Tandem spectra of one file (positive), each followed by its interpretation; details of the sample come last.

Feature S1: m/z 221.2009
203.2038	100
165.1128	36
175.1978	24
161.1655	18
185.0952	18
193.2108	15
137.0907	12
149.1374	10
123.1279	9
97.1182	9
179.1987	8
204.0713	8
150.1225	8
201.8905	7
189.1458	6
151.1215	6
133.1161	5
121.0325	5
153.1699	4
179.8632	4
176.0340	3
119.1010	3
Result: Not annotated. Observed at 85.8 min.

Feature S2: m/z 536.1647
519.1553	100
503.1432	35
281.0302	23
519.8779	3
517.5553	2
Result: Likely siloxane background ion. A better scan would help confirm this. Observed at 85.5 min.

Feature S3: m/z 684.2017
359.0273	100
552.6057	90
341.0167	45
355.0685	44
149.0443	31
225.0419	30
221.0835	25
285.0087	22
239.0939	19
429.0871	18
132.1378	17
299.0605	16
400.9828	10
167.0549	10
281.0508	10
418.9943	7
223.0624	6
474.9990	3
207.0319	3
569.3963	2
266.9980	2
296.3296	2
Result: Likely siloxane background ion. Observed at 86.4 min.

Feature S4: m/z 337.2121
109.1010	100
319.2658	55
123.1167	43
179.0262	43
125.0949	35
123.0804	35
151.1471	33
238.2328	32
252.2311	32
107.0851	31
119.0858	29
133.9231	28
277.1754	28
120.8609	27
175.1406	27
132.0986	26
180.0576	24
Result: By mass alone: 151.1471 C11H19+, 123.1167 C9H15+, 119.0858 C9H11+, 109.1010 C8H13+, 107.0851 C8H11+. Observed at 86.4 min.

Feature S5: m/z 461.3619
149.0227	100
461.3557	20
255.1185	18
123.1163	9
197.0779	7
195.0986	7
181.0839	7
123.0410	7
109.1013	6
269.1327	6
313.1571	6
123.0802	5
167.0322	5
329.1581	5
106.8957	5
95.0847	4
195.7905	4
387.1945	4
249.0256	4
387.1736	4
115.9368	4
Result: [M+H]+ of C29H48O4; a weak lead is 1-O-decyl 2-O-(9-methyldecyl) benzene-1,2-dicarboxylate, CCCCCCCCCCOC(=O)c1ccccc1C(=O)OCCCCCCCCC(C)C or something close to it. A better scan would help confirm this. Observed at 86.8 min.
Assigned peaks: 95.0847: C7H11+ | 109.1013: C8H13+ | 123.0802: C8H11O+ | 123.1163: C9H15+ | 149.0227: C8H5O3+ | 167.0322: C8H7O4+ | 461.3557: precursor
Chance of each structure for C29H48O4 [M+H]+: 1-O-decyl 2-O-undecyl benzene-1,2-dicarboxylate, CCCCCCCCCCCOC(=O)c1ccccc1C(=O)OCCCCCCCCCC, p=0.22 | CCCCCCCCCCCCCCOC(=O)c1ccccc1C(=O)OC(C(C)C)C(C)C, p=0.04 | 2-O-heptan-2-yl 1-O-tetradecyl benzene-1,2-dicarboxylate, CCCCCCCCCCCCCCOC(=O)c1ccccc1C(=O)OC(C)CCCCC, p=0.03 | 1-O-decyl 2-O-(9-methyldecyl) benzene-1,2-dicarboxylate, CCCCCCCCCCOC(=O)c1ccccc1C(=O)OCCCCCCCCC(C)C, p=0.03 | something else, p=0.68

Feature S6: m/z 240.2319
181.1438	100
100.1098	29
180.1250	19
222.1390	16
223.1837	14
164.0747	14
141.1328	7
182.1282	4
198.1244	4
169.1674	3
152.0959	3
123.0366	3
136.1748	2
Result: Ion formula probably C15H30NO+. Much of the strong signal is not assigned to this ion. Observed at 86.7 min.

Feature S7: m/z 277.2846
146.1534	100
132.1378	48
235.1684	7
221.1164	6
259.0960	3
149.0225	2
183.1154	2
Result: By mass alone: 146.1534 C8H20NO+, 132.1378 C7H18NO+. Observed at 86.8 min.

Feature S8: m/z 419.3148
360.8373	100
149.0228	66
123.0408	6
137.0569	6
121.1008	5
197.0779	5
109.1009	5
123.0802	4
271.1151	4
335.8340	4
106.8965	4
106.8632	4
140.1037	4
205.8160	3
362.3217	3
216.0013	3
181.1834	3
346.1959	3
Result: Likely formula C26H42O4 ([M+H]+, ion C26H43O4+). Observed at 86.2 min.

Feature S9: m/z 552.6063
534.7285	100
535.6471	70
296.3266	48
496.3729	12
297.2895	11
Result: Ion formula probably C37H78NO+. Observed at 86.0 min.

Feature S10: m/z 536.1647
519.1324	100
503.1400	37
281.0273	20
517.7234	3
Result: Likely siloxane background ion. A better scan would help confirm this. Observed at 86.7 min.

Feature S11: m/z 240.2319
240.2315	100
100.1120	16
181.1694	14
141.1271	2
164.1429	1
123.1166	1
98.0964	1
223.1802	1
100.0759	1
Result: Ion formula probably C15H30NO+. Observed at 85.5 min.
Assigned peaks: 98.0964: C6H12N+ | 100.0759: C5H10NO+ | 100.1120: C6H14N+ | 123.1166: C9H15+ | 141.1271: C9H17O+ (loss of C6H13N) | 240.2315: precursor

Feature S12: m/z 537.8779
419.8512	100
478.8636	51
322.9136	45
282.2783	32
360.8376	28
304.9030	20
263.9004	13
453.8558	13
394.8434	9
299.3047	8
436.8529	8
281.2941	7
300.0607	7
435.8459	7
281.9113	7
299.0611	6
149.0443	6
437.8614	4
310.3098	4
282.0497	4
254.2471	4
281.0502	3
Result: Likely inorganic or metal-containing ion. Observed at 86.0 min.

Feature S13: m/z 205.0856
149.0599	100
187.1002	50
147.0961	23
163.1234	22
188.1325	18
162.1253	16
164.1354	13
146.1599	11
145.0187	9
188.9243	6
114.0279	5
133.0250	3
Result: Ion formula probably C12H13O3+. A better scan would help confirm this. Much of the strong signal is not assigned to this ion. Observed at 86.4 min.

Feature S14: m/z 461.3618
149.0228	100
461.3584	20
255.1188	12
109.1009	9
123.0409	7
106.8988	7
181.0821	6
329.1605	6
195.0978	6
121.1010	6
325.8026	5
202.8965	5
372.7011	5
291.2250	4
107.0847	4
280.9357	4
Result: Likely formula C29H48O4 ([M+H]+, ion C29H49O4+). A better scan would help confirm this. Observed at 85.7 min.
Assigned peaks: 107.0847: C8H11+ | 109.1009: C8H13+ | 121.1010: C9H13+ | 149.0228: C8H5O3+ | 461.3584: precursor
Chance of each structure for C29H48O4 [M+H]+: 1-O-decyl 2-O-undecyl benzene-1,2-dicarboxylate, CCCCCCCCCCCOC(=O)c1ccccc1C(=O)OCCCCCCCCCC, p=0.13 | 2-henicosoxycarbonylbenzoic acid, CCCCCCCCCCCCCCCCCCCCCOC(=O)c1ccccc1C(=O)O, p=0.08 | something else, p=0.79

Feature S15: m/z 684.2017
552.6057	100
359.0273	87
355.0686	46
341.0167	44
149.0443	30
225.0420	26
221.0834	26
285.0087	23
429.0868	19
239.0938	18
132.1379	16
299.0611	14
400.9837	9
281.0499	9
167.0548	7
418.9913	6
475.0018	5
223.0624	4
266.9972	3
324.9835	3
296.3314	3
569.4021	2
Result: Likely siloxane background ion. Observed at 85.3 min.

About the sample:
Organism or sample type: Homo sapiens
Acquired on: LTQ Orbitrap Velos
Time: 0 h
Method: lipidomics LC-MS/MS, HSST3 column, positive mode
Material: primary lung fibroblasts
Treatment: mock infection (control)
Data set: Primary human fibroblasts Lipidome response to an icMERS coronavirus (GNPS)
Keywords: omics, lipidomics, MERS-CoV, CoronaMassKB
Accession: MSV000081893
